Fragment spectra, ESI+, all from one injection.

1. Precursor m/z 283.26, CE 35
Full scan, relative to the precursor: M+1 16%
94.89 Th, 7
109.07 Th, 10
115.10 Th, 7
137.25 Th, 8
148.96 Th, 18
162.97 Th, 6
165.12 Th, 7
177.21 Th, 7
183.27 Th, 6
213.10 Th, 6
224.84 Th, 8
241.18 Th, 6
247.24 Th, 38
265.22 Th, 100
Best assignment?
Best ion formula, uncertain: C18H35O2+. This spectrum alone may not be enough to confirm it. tR 100.7 min.

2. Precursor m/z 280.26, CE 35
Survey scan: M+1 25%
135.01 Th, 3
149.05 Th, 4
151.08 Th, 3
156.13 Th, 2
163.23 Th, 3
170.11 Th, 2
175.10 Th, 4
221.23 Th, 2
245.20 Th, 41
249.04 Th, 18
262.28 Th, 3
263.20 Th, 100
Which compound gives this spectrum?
Best ion formula, uncertain: C18H34NO+. This spectrum alone may not be enough to confirm it. tR 101.0 min.

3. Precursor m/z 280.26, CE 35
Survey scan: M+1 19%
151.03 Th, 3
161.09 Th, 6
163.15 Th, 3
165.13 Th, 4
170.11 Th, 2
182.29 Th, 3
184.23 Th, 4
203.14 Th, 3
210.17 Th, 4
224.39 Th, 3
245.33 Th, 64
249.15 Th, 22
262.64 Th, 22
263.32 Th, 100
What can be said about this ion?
Best ion formula, uncertain: C18H34NO+. This spectrum alone may not be enough to confirm it. tR 101.1 min.

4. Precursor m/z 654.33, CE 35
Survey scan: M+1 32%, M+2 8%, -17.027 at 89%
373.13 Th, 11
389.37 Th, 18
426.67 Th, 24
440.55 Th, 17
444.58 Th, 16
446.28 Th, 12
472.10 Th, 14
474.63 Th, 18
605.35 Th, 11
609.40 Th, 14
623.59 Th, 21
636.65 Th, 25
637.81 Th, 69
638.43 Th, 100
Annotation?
Best ion formula, uncertain: C33H54NO8P2+. This spectrum alone may not be enough to confirm it. tR 101.1 min.

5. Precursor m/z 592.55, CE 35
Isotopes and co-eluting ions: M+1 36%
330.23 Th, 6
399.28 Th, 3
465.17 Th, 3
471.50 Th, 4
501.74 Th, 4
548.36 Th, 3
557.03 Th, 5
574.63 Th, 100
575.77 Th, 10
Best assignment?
Likely inorganic or metal-containing ion. This scan alone may not settle the call. (p = 0.78). tR 101.1 min.

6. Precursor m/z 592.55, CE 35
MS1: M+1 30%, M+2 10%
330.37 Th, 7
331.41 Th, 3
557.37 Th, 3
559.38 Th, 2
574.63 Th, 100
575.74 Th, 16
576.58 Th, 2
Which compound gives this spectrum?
Likely inorganic or metal-containing ion. This scan alone may not settle the call. (p = 0.78). tR 101.1 min.

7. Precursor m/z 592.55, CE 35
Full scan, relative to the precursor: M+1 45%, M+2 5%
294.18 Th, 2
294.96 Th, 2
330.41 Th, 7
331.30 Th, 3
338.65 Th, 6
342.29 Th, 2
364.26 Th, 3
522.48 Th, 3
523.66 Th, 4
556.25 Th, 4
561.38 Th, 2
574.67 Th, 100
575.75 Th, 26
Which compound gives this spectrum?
Likely inorganic or metal-containing ion. This scan alone may not settle the call. (p = 0.78). tR 101.1 min.

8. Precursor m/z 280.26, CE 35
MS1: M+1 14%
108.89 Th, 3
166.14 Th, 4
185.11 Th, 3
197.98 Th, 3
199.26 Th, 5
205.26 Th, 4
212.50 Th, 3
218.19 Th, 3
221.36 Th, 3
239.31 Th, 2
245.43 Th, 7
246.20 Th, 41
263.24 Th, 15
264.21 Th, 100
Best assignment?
Best ion formula, uncertain: C18H34NO+. This spectrum alone may not be enough to confirm it. tR 101.1 min.

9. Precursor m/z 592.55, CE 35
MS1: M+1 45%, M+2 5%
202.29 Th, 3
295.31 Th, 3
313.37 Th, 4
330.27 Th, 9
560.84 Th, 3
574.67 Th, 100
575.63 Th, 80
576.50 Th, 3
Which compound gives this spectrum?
Likely inorganic or metal-containing ion. This scan alone may not settle the call. (p = 0.78). tR 101.1 min.

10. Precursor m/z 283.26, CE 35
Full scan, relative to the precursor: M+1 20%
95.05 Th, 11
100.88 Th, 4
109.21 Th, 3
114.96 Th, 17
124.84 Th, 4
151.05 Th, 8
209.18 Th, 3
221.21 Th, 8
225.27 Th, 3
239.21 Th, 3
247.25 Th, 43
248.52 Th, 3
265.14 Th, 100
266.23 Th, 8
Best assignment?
Best ion formula, uncertain: C18H35O2+. This spectrum alone may not be enough to confirm it. tR 101.2 min.

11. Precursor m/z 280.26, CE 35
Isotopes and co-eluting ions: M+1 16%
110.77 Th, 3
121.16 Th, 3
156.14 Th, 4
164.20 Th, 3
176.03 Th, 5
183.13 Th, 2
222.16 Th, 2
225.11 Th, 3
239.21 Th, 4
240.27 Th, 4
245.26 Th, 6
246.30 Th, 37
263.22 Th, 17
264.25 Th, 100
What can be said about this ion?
Best ion formula, uncertain: C18H34NO+. This spectrum alone may not be enough to confirm it. tR 101.2 min.

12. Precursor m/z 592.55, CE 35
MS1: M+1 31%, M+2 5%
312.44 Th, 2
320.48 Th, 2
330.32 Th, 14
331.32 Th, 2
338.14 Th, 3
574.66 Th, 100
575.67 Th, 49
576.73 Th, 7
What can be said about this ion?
Likely inorganic or metal-containing ion. This scan alone may not settle the call. (p = 0.78). tR 101.2 min.

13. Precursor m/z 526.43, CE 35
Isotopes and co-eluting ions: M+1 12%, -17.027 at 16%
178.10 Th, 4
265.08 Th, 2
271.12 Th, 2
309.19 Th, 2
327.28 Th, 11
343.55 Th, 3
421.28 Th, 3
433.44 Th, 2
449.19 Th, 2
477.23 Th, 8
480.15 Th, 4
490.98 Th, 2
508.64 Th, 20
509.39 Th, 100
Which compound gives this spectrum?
Best ion formula, uncertain: C27H60NO8+. This spectrum alone may not be enough to confirm it. tR 101.4 min.

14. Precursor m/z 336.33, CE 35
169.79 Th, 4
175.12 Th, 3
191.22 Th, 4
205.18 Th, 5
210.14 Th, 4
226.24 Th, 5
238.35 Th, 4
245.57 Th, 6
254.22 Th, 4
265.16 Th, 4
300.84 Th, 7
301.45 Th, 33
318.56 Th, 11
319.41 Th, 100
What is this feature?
Best ion formula, uncertain: C22H42NO+. This spectrum alone may not be enough to confirm it. tR 101.6 min.

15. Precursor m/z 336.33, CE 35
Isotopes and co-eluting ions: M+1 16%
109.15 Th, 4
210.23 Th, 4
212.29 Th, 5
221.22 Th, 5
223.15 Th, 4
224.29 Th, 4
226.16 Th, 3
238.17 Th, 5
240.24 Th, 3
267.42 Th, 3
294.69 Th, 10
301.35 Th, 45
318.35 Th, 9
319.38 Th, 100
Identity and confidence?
Best ion formula, uncertain: C22H42NO+. This spectrum alone may not be enough to confirm it. tR 101.6 min.

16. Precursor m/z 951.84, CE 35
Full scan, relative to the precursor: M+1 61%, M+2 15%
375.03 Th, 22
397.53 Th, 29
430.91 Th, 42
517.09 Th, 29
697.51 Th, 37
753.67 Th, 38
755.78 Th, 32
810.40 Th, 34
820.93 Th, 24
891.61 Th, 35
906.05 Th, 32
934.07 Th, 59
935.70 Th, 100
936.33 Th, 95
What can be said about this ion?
Best ion formula, uncertain: C62H111O6+. This scan alone may not settle the call. tR 101.6 min.

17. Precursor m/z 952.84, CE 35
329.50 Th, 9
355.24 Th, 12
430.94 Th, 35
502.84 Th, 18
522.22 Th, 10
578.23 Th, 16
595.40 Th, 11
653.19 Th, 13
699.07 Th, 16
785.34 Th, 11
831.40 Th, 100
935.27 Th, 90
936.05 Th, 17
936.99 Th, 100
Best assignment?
Best ion formula, uncertain: C62H111O6+. What was isolated is the M+1 isotope of that ion. The spectrum may be mixed. tR 101.6 min.

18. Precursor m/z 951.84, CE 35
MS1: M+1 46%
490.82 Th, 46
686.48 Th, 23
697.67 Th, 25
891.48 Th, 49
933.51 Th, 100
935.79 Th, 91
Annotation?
Best ion formula, uncertain: C62H111O6+. This scan alone may not settle the call. tR 101.7 min.

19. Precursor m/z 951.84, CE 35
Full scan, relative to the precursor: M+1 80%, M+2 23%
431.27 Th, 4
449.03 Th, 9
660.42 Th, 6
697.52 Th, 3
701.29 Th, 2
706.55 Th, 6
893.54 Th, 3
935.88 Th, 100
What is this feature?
Best ion formula, uncertain: C62H111O6+. This scan alone may not settle the call. tR 101.7 min.

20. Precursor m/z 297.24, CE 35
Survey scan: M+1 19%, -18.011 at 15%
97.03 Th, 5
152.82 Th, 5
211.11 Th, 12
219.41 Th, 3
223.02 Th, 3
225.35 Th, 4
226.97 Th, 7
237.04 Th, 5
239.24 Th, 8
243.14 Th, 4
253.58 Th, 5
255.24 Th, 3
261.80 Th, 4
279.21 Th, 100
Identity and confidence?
Best ion formula, uncertain: C18H33O3+. This spectrum alone may not be enough to confirm it. tR 101.8 min.

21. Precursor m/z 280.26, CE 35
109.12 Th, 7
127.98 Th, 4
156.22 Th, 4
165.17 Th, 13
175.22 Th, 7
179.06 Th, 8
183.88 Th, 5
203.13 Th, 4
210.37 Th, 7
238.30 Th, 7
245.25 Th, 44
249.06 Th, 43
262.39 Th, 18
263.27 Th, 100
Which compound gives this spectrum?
Best ion formula, uncertain: C18H34NO+. This scan alone may not settle the call. tR 101.8 min.

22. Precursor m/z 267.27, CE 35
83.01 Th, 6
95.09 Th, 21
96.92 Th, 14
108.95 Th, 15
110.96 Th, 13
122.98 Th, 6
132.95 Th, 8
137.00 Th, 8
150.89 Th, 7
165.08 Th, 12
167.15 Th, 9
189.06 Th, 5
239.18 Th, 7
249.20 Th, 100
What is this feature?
Best ion formula, uncertain: C18H35O+. This spectrum alone may not be enough to confirm it. tR 101.8 min.

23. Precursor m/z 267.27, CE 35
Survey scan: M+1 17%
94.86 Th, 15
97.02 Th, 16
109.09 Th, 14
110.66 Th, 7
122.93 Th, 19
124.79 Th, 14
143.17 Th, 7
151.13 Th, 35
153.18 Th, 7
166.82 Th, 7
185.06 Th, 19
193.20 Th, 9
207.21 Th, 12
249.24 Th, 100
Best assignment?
Best ion formula, uncertain: C18H35O+. This spectrum alone may not be enough to confirm it. tR 101.9 min.

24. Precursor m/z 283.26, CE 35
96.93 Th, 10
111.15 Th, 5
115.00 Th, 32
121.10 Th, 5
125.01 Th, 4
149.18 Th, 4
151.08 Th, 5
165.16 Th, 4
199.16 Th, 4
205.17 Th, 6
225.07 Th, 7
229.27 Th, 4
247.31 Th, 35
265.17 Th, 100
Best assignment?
Best ion formula, uncertain: C18H35O2+. This spectrum alone may not be enough to confirm it. tR 101.9 min.

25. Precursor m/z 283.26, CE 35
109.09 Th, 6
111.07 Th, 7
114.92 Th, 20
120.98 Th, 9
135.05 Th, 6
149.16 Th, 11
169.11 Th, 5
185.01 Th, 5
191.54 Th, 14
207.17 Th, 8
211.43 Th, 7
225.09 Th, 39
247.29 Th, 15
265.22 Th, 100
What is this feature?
Best ion formula, uncertain: C18H35O2+. This spectrum alone may not be enough to confirm it. tR 102.0 min.

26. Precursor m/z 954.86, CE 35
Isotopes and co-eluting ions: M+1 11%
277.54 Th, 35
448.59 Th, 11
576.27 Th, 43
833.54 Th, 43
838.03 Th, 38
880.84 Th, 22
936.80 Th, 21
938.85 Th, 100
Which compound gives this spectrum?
Best ion formula, uncertain: C61H112NO6+. This scan alone may not settle the call. tR 102.0 min.

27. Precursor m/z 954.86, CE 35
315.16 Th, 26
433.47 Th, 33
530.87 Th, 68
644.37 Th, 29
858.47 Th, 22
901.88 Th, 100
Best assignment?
Best ion formula, uncertain: C61H112NO6+. This scan alone may not settle the call. The spectrum may be mixed. tR 102.2 min.

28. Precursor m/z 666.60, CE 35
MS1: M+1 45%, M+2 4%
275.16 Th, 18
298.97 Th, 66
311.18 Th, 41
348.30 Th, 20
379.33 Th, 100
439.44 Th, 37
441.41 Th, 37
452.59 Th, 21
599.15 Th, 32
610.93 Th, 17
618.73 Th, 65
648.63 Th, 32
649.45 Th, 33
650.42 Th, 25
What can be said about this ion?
Best ion formula, uncertain: C41H80NO5+. This spectrum alone may not be enough to confirm it. tR 102.3 min.

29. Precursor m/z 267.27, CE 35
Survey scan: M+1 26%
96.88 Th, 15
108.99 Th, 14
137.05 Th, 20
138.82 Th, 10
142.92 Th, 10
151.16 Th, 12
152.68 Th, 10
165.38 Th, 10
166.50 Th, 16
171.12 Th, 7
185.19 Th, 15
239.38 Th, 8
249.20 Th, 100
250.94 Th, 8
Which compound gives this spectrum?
Best ion formula, uncertain: C18H35O+. This spectrum alone may not be enough to confirm it. tR 102.4 min.

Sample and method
Instrument: LTQ-FT (Thermo Fisher Scientific)
Sample: a blank or control run
Project: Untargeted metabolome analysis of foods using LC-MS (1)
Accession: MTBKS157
